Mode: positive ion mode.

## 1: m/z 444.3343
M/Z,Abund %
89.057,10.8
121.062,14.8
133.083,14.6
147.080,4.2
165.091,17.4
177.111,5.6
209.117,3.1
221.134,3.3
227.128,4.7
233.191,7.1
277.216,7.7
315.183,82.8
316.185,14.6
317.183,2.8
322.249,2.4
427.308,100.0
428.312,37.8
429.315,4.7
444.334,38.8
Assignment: Ion formula C24H46NO6+; adduct and structure open. This scan alone may not settle the call. Retention time: 12.7 min.

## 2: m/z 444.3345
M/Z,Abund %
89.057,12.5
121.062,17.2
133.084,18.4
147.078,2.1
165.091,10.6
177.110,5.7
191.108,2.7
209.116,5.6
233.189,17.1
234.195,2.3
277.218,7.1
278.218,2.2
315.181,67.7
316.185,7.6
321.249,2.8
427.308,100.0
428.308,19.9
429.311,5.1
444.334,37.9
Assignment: Ion formula C24H46NO6+; adduct and structure open. Likely class: Benzene and substituted derivatives. Estimated probability 1.00. Retention time: 12.7 min.
Peaks:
- 165.091 = C10H13O2+
- 209.116 = C12H17O3+
- 233.189 = C16H25O+
- 315.181 = C16H27O6+ (loss of C8H19N)
- 444.334 = precursor

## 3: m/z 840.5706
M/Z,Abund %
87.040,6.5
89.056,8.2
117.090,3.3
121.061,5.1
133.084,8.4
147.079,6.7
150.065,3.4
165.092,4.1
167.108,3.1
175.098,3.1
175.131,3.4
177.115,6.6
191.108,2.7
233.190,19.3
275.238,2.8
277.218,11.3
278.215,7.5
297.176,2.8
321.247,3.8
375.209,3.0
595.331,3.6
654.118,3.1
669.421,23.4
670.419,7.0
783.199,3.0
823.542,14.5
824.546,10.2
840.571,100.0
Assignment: Best ion formula, uncertain: C42H82NO15+. This scan alone may not settle the call. Estimated probability 0.81. Retention time: 12.7 min.
Chance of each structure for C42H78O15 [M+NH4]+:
- Triton X-100.14, CC(C)(C)CC(C)(C)c1ccc(OCCOCCOCCOCCOCCOCCOCCOCCOCCOCCOCCOCCOCCOCCO)cc1: 10%
- CCCCCCCCc1ccc(OCCOCCOCCOCCOCCOCCOCCOCCOCCOCCOCCOCCOCCOCCO)cc1: 7%
- none of these: 83%
Peaks:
- 117.090 = C6H13O2+
- 133.084 = C6H13O3+
- 147.079 = C10H11O+
- 165.092 = C10H13O2+
- 175.131 = C9H19O3+
- 233.190 = C16H25O+
- 275.238 = C19H31O+
- 375.209 = C29H27+
- 595.331 = C28H51O13+
- 823.542 = C42H79O15+ (loss of NH3)
- 840.571 = precursor

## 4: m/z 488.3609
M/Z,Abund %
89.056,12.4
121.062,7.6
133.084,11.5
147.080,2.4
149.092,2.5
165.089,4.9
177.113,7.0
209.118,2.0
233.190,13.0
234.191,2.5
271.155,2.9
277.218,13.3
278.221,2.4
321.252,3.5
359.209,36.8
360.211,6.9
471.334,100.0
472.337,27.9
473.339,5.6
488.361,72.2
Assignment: Likely CC(C)(C)CC(C)(C)c1ccc(OCCOCCOCCOCCOCCOCCO)cc1 (C26H46O7, [M+NH4]+). Likely class: Benzene and substituted derivatives. Estimated probability 0.76. Retention time: 12.7 min.
Chance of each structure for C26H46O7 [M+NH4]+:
- CC(C)(C)CC(C)(C)c1ccc(OCCOCCOCCOCCOCCOCCO)cc1: 76%
- none of these: 24%
Peaks:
- 165.089 = C10H13O2+
- 233.190 = C16H25O+ (*CCOc1ccc(C(C)(C)CC(C)(C)C)cc1)
- 471.334 = C26H47O7+ (loss of NH3)
- 488.361 = precursor

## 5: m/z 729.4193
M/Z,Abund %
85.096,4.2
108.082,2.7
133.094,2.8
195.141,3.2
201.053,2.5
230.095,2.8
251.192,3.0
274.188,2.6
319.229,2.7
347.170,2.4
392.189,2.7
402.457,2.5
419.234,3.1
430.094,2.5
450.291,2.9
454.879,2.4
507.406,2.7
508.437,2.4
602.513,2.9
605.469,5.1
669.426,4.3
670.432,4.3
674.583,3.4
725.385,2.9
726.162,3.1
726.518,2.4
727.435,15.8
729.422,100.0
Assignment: Ion formula C36H66KO12+; adduct and structure open. This ion alone may not settle the call. Retention time: 12.7 min.

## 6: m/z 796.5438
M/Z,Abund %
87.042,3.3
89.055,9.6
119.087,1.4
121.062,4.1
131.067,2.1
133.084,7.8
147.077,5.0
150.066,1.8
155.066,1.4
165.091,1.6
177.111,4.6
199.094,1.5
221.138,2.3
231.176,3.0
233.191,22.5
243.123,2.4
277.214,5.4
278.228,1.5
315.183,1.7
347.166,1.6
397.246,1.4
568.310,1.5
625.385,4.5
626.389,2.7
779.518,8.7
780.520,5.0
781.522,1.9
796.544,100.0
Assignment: Tentatively Triton X-100.13, CC(C)(C)CC(C)(C)c1ccc(OCCOCCOCCOCCOCCOCCOCCOCCOCCOCCOCCOCCOCCO)cc1 or a related isomer (C40H74O14, [M+NH4]+). Estimated probability 0.51. Retention time: 12.7 min.
Chance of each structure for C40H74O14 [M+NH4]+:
- Triton X-100.13, CC(C)(C)CC(C)(C)c1ccc(OCCOCCOCCOCCOCCOCCOCCOCCOCCOCCOCCOCCOCCO)cc1: 48%
- CCCCCCCCc1ccc(OCCOCCOCCOCCOCCOCCOCCOCCOCCOCCOCCOCCOCCO)cc1: 11%
- none of these: 41%
Peaks:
- 119.087 = C9H11+
- 133.084 = C6H13O3+
- 165.091 = C10H13O2+
- 177.111 = C8H17O4+
- 199.094 = C10H15O4+
- 221.138 = C10H21O5+
- 233.191 = C16H25O+
- 243.123 = C12H19O5+
- 277.214 = C18H29O2+
- 779.518 = C40H75O14+ (loss of NH3)
- 796.544 = precursor

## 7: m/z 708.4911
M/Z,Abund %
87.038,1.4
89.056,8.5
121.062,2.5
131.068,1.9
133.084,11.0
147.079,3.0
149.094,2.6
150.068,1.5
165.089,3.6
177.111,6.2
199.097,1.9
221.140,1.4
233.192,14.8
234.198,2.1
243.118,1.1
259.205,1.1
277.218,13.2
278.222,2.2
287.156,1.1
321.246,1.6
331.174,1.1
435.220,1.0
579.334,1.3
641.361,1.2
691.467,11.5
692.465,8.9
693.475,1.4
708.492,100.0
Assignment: Ion formula C36H70NO12+; adduct and structure open. Estimated probability 0.98. Retention time: 12.6 min.
Peaks:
- 133.084 = C6H13O3+
- 147.079 = C10H11O+
- 149.094 = C10H13O+
- 165.089 = C10H13O2+
- 177.111 = C8H17O4+
- 199.097 = C10H15O4+
- 259.205 = C18H27O+
- 331.174 = C16H27O7+
- 435.220 = C20H35O10+
- 579.334 = C28H51O12+ (loss of C8H19N)
- 691.467 = C36H67O12+ (loss of NH3)
- 708.492 = precursor

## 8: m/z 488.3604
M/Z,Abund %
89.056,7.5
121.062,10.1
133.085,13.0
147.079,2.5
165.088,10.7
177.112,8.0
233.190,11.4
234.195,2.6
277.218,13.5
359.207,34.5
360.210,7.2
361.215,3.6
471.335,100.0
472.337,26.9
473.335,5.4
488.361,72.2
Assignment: Ion formula C26H50NO7+; adduct and structure open. Retention time: 12.6 min.

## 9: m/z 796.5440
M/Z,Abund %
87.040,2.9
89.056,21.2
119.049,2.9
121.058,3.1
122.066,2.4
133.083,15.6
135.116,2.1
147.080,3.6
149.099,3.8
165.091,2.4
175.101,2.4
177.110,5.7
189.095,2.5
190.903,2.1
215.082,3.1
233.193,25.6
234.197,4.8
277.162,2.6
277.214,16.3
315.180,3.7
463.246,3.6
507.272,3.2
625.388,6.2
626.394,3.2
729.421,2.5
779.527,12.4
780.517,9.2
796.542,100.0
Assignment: Ion formula C40H78NO14+; adduct and structure open. This scan alone may not settle the call. Retention time: 12.7 min.

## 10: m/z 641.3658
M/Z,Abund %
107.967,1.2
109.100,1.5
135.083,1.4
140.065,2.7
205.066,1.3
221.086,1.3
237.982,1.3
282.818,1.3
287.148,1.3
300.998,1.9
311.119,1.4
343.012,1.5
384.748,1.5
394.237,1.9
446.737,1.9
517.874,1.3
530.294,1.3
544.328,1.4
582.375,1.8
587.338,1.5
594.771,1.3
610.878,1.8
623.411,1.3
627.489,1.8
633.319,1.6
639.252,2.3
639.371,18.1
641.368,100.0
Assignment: Best ion formula, uncertain: C32H58KO10+. This ion alone may not settle the call. Retention time: 12.8 min.

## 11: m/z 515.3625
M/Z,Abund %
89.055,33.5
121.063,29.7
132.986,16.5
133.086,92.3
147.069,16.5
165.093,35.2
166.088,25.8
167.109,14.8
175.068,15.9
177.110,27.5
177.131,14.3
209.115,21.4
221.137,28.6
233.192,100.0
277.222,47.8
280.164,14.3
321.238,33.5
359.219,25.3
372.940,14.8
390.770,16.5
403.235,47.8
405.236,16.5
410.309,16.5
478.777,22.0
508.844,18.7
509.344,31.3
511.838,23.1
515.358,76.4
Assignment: Best ion formula, uncertain: C28H51O8+. This scan alone may not settle the call. Some main peaks are unassigned, so the spectrum may be mixed. Retention time: 12.6 min.

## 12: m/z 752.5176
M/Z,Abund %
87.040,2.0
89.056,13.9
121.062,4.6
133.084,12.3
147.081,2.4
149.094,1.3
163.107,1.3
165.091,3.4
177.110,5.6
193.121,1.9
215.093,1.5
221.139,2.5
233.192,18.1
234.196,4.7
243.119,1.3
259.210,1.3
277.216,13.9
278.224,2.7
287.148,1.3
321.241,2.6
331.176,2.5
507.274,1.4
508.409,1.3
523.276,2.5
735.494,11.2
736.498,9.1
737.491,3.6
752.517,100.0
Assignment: Ion formula C38H74NO13+; adduct and structure open. Estimated probability 0.99. Retention time: 12.7 min.
Peaks:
- 133.084 = C6H13O3+
- 147.081 = C10H11O+
- 165.091 = C10H13O2+
- 177.110 = C8H17O4+
- 193.121 = C12H17O2+
- 221.139 = C10H21O5+
- 277.216 = C18H29O2+
- 287.148 = C14H23O6+
- 321.241 = C20H33O3+
- 331.176 = C16H27O7+
- 507.274 = C24H43O11+
- 523.276 = C24H43O12+
- 752.517 = precursor

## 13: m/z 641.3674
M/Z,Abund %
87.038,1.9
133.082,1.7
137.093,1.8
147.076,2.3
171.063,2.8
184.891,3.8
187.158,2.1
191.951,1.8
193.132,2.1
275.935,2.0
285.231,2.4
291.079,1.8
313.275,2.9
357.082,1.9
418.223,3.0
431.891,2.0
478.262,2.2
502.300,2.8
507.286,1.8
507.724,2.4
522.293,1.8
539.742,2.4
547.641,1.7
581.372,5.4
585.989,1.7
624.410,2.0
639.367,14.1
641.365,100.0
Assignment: Best ion formula, uncertain: C32H58KO10+. This ion alone may not settle the call. Retention time: 12.8 min.

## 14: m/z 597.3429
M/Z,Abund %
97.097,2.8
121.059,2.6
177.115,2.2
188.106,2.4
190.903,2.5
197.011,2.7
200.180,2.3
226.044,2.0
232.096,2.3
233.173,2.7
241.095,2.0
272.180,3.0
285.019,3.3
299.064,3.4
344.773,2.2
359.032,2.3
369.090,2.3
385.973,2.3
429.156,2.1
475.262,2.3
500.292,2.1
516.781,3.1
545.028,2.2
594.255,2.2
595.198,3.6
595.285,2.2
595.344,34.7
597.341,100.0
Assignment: Best ion formula, uncertain: C30H54KO9+. This ion alone may not settle the call. Retention time: 12.8 min.

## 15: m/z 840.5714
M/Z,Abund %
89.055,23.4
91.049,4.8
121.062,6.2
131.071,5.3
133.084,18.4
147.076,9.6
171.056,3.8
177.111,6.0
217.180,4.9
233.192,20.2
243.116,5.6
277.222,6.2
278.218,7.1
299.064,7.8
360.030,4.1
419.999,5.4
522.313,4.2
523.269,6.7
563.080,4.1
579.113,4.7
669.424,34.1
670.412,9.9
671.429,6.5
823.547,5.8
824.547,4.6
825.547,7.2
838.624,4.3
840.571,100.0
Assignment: Ion formula C42H82NO15+; adduct and structure open. This scan alone may not settle the call. Retention time: 12.7 min.

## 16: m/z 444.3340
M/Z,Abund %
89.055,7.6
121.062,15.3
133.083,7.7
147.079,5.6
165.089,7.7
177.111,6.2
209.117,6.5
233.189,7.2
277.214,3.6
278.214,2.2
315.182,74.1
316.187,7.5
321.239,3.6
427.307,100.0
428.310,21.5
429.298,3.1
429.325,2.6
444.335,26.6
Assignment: Likely CC(C)(C)CC(C)(C)c1ccc(OCCOCCOCCOCCOCCO)cc1 (C24H42O6, [M+NH4]+). Likely class: Benzene and substituted derivatives. Estimated probability 0.75. Retention time: 12.7 min.
Chance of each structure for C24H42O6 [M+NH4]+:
- CC(C)(C)CC(C)(C)c1ccc(OCCOCCOCCOCCOCCO)cc1: 75%
- CCCCCC(C)(C)c1ccc(OCCOCCOCCOCCOCCO)cc1: 5%
- none of these: 20%
Peaks:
- 147.079 = C10H11O+
- 165.089 = C10H13O2+
- 209.117 = C12H17O3+
- 233.189 = C16H25O+ (*CCOc1ccc(C(C)(C)CC(C)(C)C)cc1)
- 315.182 = C16H27O6+ (*c1ccc(OCCOCCOCCOCCOCCO)cc1)
- 427.307 = C24H43O6+ (loss of NH3)
- 444.335 = precursor

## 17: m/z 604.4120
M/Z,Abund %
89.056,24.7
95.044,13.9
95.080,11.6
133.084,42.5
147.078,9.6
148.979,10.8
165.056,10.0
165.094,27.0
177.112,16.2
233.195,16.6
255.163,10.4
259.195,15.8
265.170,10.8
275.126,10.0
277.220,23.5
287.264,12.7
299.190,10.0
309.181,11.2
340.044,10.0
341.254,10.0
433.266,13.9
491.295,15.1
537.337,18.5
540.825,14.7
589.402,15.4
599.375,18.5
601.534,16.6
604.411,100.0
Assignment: Best ion formula, uncertain: C32H59O10+. What was isolated is the M+1 isotope of that ion. Retention time: 12.8 min.

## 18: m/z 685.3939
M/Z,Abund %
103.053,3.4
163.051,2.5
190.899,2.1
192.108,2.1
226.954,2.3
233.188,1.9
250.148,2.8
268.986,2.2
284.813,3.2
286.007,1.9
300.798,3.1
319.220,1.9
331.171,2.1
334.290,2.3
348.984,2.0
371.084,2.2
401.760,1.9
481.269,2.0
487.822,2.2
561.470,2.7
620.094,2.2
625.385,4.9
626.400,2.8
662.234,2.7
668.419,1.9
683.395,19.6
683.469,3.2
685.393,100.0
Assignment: Best ion formula, uncertain: C34H62KO11+. This ion alone may not settle the call. Retention time: 12.8 min.

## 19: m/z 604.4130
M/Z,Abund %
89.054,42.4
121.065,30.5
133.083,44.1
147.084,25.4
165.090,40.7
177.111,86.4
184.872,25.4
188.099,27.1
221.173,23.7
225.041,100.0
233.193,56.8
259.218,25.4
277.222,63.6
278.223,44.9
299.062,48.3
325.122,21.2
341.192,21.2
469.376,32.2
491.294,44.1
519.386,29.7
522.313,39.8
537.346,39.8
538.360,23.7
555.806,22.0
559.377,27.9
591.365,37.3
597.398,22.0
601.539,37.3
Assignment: Best ion formula, uncertain: C32H59O10+. What was isolated is the M+1 isotope of that ion. Retention time: 12.6 min.

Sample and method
Species: Citrus sinensis
MS platform: maXis 4G
Study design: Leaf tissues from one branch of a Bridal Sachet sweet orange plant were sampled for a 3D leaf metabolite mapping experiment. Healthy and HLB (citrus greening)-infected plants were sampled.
Extract: ethanol (100%)
Material: leaf
Project: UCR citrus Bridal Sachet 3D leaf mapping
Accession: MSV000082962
